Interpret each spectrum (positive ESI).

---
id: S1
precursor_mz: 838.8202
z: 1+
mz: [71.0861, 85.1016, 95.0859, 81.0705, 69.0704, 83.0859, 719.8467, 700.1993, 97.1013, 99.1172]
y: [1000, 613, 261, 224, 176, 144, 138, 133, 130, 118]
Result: Fragments with one fitting formula: 99.1172 C7H15+, 97.1013 C7H13+, 95.0859 C7H11+, 85.1016 C6H13+, 83.0859 C6H11+, 71.0861 C5H11+, 69.0704 C5H9+. No confident formula. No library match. It comes off at 21.9 min. Energy setting: 30.

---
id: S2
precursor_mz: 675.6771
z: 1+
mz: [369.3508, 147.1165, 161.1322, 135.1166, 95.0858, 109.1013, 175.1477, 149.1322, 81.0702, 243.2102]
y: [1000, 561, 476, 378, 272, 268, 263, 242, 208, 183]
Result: Fragments with one fitting formula: 161.1322 C12H17+, 149.1322 C11H17+, 147.1165 C11H15+, 135.1166 C10H15+, 109.1013 C8H13+, 95.0858 C7H11+, 81.0702 C6H9+. Formula candidates: C44H87N2O2+, score 0.23. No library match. It comes off at 21.8 min. Energy setting: 30.

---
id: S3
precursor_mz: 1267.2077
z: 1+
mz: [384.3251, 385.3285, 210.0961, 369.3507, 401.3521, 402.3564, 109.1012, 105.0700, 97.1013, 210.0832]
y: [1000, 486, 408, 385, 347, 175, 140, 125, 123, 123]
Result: Fragments with one fitting formula: 109.1012 C8H13+, 105.0700 C8H9+, 97.1013 C7H13+. No confident formula. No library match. It comes off at 21.9 min. Energy setting: 30.

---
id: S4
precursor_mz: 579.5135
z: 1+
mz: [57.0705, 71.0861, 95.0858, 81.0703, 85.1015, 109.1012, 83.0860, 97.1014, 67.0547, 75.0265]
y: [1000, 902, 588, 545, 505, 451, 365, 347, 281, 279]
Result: Fragments with one fitting formula: 109.1012 C8H13+, 97.1014 C7H13+, 95.0858 C7H11+, 85.1015 C6H13+, 83.0860 C6H11+, 81.0703 C6H9+, 71.0861 C5H11+, 67.0547 C5H7+. No confident formula. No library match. It comes off at 21.7 min. Energy setting: 30.

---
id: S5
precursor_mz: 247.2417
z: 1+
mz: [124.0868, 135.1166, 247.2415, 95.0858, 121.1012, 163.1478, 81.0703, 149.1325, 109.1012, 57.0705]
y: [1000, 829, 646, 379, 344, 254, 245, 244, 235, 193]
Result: Ion formula C18H31+; adduct and structure open. It comes off at 21.7 min. Energy setting: 30.
Peak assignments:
57.0705: C4H9+ loss of C14H22
81.0703: C6H9+ loss of C12H22
95.0858: C7H11+ loss of C11H20
109.1012: C8H13+ loss of C10H18
121.1012: C9H13+ loss of C9H18
135.1166: C10H15+ loss of C8H16
149.1325: C11H17+ loss of C7H14
163.1478: C12H19+ loss of C6H12
247.2415: C18H31+ precursor

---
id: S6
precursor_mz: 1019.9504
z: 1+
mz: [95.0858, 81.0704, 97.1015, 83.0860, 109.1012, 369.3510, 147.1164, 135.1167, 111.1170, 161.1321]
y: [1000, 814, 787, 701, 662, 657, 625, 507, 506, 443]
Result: Fragments with one fitting formula: 135.1167 C10H15+, 111.1170 C8H15+, 109.1012 C8H13+, 97.1015 C7H13+, 95.0858 C7H11+, 83.0860 C6H11+, 81.0704 C6H9+. No confident formula. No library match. It comes off at 21.8 min. Energy setting: 30.

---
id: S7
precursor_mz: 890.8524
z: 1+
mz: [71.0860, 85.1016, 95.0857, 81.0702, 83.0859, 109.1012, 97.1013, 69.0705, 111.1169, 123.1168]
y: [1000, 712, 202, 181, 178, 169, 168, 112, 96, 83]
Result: Tentative composition C57H112NO5+. It comes off at 21.9 min. Energy setting: 30.
Peak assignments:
69.0705: C5H9+
71.0860: C5H11+
81.0702: C6H9+
83.0859: C6H11+
85.1016: C6H13+
95.0857: C7H11+
97.1013: C7H13+
109.1012: C8H13+
111.1169: C8H15+
123.1168: C9H15+

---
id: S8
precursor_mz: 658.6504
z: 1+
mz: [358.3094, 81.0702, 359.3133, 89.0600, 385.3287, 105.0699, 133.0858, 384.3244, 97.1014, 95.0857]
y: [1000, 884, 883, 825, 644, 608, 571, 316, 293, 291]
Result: Fragments with one fitting formula: 133.0858 C6H13O3+, 105.0699 C8H9+, 97.1014 C7H13+, 95.0857 C7H11+, 89.0600 C4H9O2+, 81.0702 C6H9+. Often a marker: 133.0858 (polyethylene glycol unit), 89.0600 (polyethylene glycol unit); isomers are possible. No confident formula. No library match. The spectrum may be mixed. It comes off at 21.7 min. Energy setting: 30.

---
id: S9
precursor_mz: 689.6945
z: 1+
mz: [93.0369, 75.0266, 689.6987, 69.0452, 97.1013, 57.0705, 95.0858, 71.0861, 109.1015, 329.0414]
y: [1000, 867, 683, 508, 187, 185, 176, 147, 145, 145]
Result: Fragments with one fitting formula: 109.1015 C8H13+, 97.1013 C7H13+, 95.0858 C7H11+, 71.0861 C5H11+, 69.0452 C3H5N2+. No confident formula. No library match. It comes off at 21.9 min. Energy setting: 30.

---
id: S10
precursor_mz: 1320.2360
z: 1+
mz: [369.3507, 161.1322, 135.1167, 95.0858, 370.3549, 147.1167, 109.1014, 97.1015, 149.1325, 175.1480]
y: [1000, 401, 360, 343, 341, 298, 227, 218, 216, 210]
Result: Fragments with one fitting formula: 161.1322 C12H17+, 149.1325 C11H17+, 147.1167 C11H15+, 135.1167 C10H15+, 109.1014 C8H13+, 97.1015 C7H13+, 95.0858 C7H11+. No confident formula. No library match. It comes off at 21.8 min. Energy setting: 30.

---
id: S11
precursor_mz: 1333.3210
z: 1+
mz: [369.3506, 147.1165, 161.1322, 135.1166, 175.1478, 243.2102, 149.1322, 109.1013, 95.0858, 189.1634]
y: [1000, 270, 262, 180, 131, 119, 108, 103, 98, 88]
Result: Fragments with one fitting formula: 161.1322 C12H17+, 149.1322 C11H17+, 147.1165 C11H15+, 135.1166 C10H15+, 109.1013 C8H13+, 95.0858 C7H11+. No confident formula. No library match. It comes off at 21.8 min. Energy setting: 30.

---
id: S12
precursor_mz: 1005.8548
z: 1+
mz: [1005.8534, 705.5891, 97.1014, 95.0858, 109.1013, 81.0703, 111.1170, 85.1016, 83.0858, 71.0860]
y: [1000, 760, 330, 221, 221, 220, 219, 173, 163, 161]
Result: Fragments with one fitting formula: 111.1170 C8H15+, 109.1013 C8H13+, 97.1014 C7H13+, 95.0858 C7H11+, 85.1016 C6H13+, 83.0858 C6H11+, 81.0703 C6H9+, 71.0860 C5H11+. No confident formula. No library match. It comes off at 21.7 min. Energy setting: 30.

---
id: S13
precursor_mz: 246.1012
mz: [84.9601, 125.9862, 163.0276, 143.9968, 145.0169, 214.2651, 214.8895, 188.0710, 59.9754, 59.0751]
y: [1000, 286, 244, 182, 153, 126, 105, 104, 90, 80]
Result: Likely calcium adduct ion: CaC9H20NO4+. It comes off at 21.7 min. Energy setting: 30.

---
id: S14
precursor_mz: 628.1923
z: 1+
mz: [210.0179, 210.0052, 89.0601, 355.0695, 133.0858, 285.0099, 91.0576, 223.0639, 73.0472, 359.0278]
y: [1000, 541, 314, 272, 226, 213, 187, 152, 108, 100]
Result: Likely siloxane background ion. This scan alone may not settle the call. It comes off at 21.8 min. Energy setting: 30.

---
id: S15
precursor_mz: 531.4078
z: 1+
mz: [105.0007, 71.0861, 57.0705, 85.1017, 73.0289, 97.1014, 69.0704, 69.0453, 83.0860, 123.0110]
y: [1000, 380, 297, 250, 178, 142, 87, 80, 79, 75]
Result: [M+H]+ of C30H58O5S; probably CCCCCCCCCCCCOC(=O)CCSCCC(=O)OCCCCCCC(O)CCCCC or a near isomer. Likely class: Carboxylic acids and derivatives. It comes off at 21.8 min. Energy setting: 30.
Possible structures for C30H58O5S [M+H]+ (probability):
Didodecyl 3,3'-sulphinylbispropionate, CCCCCCCCCCCCOC(=O)CC[S+]([O-])CCC(=O)OCCCCCCCCCCCC 30%
CCCCCCCCCCCCOC(=O)CCSCCC(=O)OCCCCCCC(O)CCCCC 5%
CCCCCCCCCCCCOC(=O)CCSCC(O)C(=O)OCCCCCCCCCCCC 4%
CC(C)CCCCCCCCCOC(=O)CC[S+]([O-])CCC(=O)OCCCCCCCCCC(C)C (in silico) 3%
CCCCCCCCCCCCOC(=O)CCSCCC(=O)OCCCCCCCCCCCCO (in silico) 3%
something else 55%
Peak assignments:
57.0705: C4H9+
69.0704: C5H9+
71.0861: C5H11+
73.0289: C3H5O2+
83.0860: C6H11+
85.1017: C6H13+
97.1014: C7H13+
105.0007: C3H5O2S+
123.0110: C3H7O3S+

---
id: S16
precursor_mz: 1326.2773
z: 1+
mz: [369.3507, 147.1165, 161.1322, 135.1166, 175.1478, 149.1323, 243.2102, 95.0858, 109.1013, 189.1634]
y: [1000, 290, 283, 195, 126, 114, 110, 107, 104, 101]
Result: Fragments with one fitting formula: 161.1322 C12H17+, 149.1323 C11H17+, 147.1165 C11H15+, 135.1166 C10H15+, 109.1013 C8H13+, 95.0858 C7H11+. No confident formula. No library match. It comes off at 21.8 min. Energy setting: 30.

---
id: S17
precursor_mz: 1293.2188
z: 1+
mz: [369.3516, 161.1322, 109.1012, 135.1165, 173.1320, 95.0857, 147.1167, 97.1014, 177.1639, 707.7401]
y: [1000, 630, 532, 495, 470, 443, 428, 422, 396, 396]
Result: Fragments with one fitting formula: 161.1322 C12H17+, 147.1167 C11H15+, 135.1165 C10H15+, 109.1012 C8H13+, 97.1014 C7H13+, 95.0857 C7H11+. No confident formula. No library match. It comes off at 21.8 min. Energy setting: 30.

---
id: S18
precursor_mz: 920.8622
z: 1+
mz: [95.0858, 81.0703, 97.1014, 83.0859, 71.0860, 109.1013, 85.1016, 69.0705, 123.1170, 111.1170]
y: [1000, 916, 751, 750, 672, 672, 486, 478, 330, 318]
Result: Tentative composition C58H114NO6+. It comes off at 21.8 min. Energy setting: 30.
Peak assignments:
69.0705: C5H9+
71.0860: C5H11+
81.0703: C6H9+
83.0859: C6H11+
85.1016: C6H13+
95.0858: C7H11+
97.1014: C7H13+
109.1013: C8H13+
111.1170: C8H15+
123.1170: C9H15+

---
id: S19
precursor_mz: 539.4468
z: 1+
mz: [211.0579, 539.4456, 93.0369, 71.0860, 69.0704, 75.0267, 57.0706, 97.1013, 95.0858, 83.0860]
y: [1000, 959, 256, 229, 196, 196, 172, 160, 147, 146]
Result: Fragments with one fitting formula: 97.1013 C7H13+, 95.0858 C7H11+, 83.0860 C6H11+, 71.0860 C5H11+, 69.0704 C5H9+. No confident formula. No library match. It comes off at 21.7 min. Energy setting: 30.

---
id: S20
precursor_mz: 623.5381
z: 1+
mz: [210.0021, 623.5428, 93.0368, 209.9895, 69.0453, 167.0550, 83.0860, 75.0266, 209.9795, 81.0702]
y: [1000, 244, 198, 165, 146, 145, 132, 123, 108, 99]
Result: Fragments with one fitting formula: 83.0860 C6H11+, 81.0702 C6H9+. No confident formula. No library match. It comes off at 21.8 min. Energy setting: 30.

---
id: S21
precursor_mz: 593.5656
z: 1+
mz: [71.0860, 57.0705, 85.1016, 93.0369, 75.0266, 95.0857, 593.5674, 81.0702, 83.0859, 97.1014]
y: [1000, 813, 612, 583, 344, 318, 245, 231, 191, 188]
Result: Fragments with one fitting formula: 97.1014 C7H13+, 95.0857 C7H11+, 85.1016 C6H13+, 83.0859 C6H11+, 81.0702 C6H9+, 71.0860 C5H11+. No confident formula. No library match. It comes off at 21.9 min. Energy setting: 30.

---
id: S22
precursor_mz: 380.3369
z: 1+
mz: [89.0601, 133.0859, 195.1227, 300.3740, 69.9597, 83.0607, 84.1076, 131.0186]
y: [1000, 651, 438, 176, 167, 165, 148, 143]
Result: [M+NH4]+ of C20H42O5; probably 3,6,9,12-Tetraoxatetracosan-1-ol, CCCCCCCCCCCCOCCOCCOCCOCCO or a near isomer. Likely class: Organooxygen compounds. It comes off at 21.9 min. Energy setting: 30.
Possible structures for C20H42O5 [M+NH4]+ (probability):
3,6,9,12-Tetraoxatetracosan-1-ol, CCCCCCCCCCCCOCCOCCOCCOCCO 33%
2-[2-[2-(2-dodecan-2-yloxyethoxy)ethoxy]ethoxy]ethanol, CCCCCCCCCCC(C)OCCOCCOCCOCCO 9%
2-[2-[2-(2-dodecan-3-yloxyethoxy)ethoxy]ethoxy]ethanol, CCCCCCCCCC(CC)OCCOCCOCCOCCO 6%
something else 52%
Peak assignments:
195.1227: C8H19O5+ loss of C12H27N

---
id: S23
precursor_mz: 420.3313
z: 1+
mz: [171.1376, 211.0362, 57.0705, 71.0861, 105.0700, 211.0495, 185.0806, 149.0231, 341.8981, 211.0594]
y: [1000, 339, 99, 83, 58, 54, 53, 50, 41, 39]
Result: [M+NH4]+ of C22H42O6; probably Triethylene glycol bis(2-ethylhexanoate), CCCCC(CC)C(=O)OCCOCCOCCOC(=O)C(CC)CCCC or a near isomer. It comes off at 21.8 min. Energy setting: 30.
Possible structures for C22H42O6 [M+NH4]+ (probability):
Triethylene glycol bis(2-ethylhexanoate), CCCCC(CC)C(=O)OCCOCCOCCOC(=O)C(CC)CCCC 24%
2-[2-(2-octanoyloxyethoxy)ethoxy]ethyl octanoate, CCCCCCCC(=O)OCCOCCOCCOC(=O)CCCCCCC 3%
CCCC(CCC)C(=O)OCCOCCOCCOC(=O)C(CCC)CCC (in silico) 3%
something else 70%
Peak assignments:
57.0705: C4H9+
71.0861: C5H11+
105.0700: C8H9+
171.1376: C10H19O2+
185.0806: C9H13O4+

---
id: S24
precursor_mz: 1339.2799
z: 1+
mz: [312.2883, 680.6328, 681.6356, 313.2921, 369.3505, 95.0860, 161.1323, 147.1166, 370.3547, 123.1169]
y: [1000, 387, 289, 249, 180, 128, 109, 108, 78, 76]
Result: Fragments with one fitting formula: 161.1323 C12H17+, 147.1166 C11H15+, 123.1169 C9H15+, 95.0860 C7H11+. No confident formula. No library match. It comes off at 21.8 min. Energy setting: 30.

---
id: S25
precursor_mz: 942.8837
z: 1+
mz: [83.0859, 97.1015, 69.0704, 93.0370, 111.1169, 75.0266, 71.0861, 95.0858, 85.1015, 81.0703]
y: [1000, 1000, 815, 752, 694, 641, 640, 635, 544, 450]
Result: Tentative composition C61H116NO5+. This ion alone may not settle the call. It comes off at 21.9 min. Energy setting: 30.
Peak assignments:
69.0704: C5H9+
71.0861: C5H11+
81.0703: C6H9+
83.0859: C6H11+
85.1015: C6H13+
95.0858: C7H11+
97.1015: C7H13+
111.1169: C8H15+

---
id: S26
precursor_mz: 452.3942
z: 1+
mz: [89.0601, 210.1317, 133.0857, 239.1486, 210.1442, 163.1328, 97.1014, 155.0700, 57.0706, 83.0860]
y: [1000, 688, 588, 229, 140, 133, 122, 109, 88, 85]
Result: C24H54NO6+; most likely C24H50O6 as [M+NH4]+. No structure assigned. This scan alone may not settle the call. It comes off at 21.9 min. Energy setting: 30.
Possible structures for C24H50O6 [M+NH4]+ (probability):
CCCCCCCCCCCCCCOCCOCCOCCOCCOCCO 21%
CCCCCCCCCCOCCOCCOCCOCCOCCOCCCC 6%
something else 73%
Peak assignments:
57.0706: C4H9+
83.0860: C6H11+
97.1014: C7H13+
155.0700: C8H11O3+
163.1328: C8H19O3+
239.1486: C10H23O6+

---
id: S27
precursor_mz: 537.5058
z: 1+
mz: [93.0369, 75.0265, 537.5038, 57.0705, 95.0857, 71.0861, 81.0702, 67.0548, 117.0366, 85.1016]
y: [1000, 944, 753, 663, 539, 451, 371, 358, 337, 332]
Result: Fragments with one fitting formula: 95.0857 C7H11+, 85.1016 C6H13+, 81.0702 C6H9+, 71.0861 C5H11+, 67.0548 C5H7+. No confident formula. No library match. It comes off at 21.9 min. Energy setting: 30.

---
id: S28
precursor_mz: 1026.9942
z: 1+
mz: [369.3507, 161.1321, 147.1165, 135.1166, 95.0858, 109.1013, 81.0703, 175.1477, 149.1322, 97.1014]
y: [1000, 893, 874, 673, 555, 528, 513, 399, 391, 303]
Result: Fragments with one fitting formula: 149.1322 C11H17+, 147.1165 C11H15+, 135.1166 C10H15+, 109.1013 C8H13+, 97.1014 C7H13+, 95.0858 C7H11+, 81.0703 C6H9+. No confident formula. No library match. It comes off at 21.8 min. Energy setting: 30.

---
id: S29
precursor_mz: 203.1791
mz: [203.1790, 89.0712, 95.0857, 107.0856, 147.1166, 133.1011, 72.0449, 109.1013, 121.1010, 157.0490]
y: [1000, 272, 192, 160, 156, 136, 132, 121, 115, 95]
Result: Tentative composition C15H23+. It comes off at 21.7 min. Energy setting: 30.
Peak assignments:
95.0857: C7H11+ loss of C8H12
107.0856: C8H11+ loss of C7H12
109.1013: C8H13+ loss of C7H10
121.1010: C9H13+ loss of C6H10
133.1011: C10H13+ loss of C5H10
147.1166: C11H15+ loss of C4H8
203.1790: C15H23+ precursor

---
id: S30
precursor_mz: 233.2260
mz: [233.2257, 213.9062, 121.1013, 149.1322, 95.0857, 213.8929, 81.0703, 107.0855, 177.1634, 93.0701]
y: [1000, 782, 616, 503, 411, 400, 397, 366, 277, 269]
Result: Tentative composition C17H29+. It comes off at 21.7 min. Energy setting: 30.
Peak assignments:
81.0703: C6H9+ loss of C11H20
93.0701: C7H9+ loss of C10H20
95.0857: C7H11+ loss of C10H18
107.0855: C8H11+ loss of C9H18
121.1013: C9H13+ loss of C8H16
149.1322: C11H17+ loss of C6H12
177.1634: C13H21+ loss of C4H8
233.2257: C17H29+ precursor

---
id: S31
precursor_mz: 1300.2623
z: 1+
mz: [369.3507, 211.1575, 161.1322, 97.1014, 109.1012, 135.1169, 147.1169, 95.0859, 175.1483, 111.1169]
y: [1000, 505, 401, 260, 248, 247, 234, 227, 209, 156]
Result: Fragments with one fitting formula: 161.1322 C12H17+, 147.1169 C11H15+, 135.1169 C10H15+, 111.1169 C8H15+, 109.1012 C8H13+, 97.1014 C7H13+, 95.0859 C7H11+. No confident formula. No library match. It comes off at 21.9 min. Energy setting: 30.

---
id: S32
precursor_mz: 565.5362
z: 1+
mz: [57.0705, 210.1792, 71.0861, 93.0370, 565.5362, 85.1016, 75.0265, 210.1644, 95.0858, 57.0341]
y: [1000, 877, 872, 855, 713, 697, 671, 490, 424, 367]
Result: Fragments with one fitting formula: 95.0858 C7H11+, 85.1016 C6H13+, 71.0861 C5H11+. No confident formula. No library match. The spectrum may be mixed. It comes off at 21.8 min. Energy setting: 30.

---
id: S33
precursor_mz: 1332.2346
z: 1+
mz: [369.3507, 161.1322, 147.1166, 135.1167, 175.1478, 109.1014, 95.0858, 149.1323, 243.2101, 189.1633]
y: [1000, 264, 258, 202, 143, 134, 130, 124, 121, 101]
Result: Fragments with one fitting formula: 161.1322 C12H17+, 149.1323 C11H17+, 147.1166 C11H15+, 135.1167 C10H15+, 109.1014 C8H13+, 95.0858 C7H11+. No confident formula. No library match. The spectrum may be mixed. It comes off at 21.8 min. Energy setting: 30.

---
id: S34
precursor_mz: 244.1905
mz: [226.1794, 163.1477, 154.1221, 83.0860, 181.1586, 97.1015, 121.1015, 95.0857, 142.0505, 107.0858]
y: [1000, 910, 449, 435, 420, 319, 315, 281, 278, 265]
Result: C13H26NO3+; most likely C13H25NO3 as [M+H]+. No structure assigned. It comes off at 21.9 min. Energy setting: 30.
Possible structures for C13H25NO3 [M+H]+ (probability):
12-formamidododecanoic acid, O=CNCCCCCCCCCCCC(=O)O 9%
N-Undecanoylglycine, CCCCCCCCCCC(=O)NCC(=O)O 9%
13-amino-13-oxotridecanoic acid, NC(=O)CCCCCCCCCCCC(=O)O (in silico) 3%
something else 79%
Peak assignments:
83.0860: C6H11+ loss of C7H15NO3
95.0857: C7H11+ loss of C6H15NO3
97.1015: C7H13+ loss of C6H13NO3
107.0858: C8H11+ loss of C5H15NO3
121.1015: C9H13+ loss of C4H13NO3
154.1221: C9H16NO+ loss of C4H10O2
163.1477: C12H19+ loss of CH7NO3
181.1586: C12H21O+ loss of CH5NO2

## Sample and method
Instrument: Thermo Q Exactive HF-X Orbitrap
Study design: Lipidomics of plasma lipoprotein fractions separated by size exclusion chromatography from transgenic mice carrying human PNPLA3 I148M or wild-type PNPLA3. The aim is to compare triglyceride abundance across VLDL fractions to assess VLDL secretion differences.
Method: reversed phase C30, polarity switching
Run type: pooled QC
Run details: chromatography: Reversed phase; Thermo Accucore C30 (150 x 2.1 mm, 2.6 µm); sec fraction: QC Pool; sample source: Plasma VLDL Fraction
Data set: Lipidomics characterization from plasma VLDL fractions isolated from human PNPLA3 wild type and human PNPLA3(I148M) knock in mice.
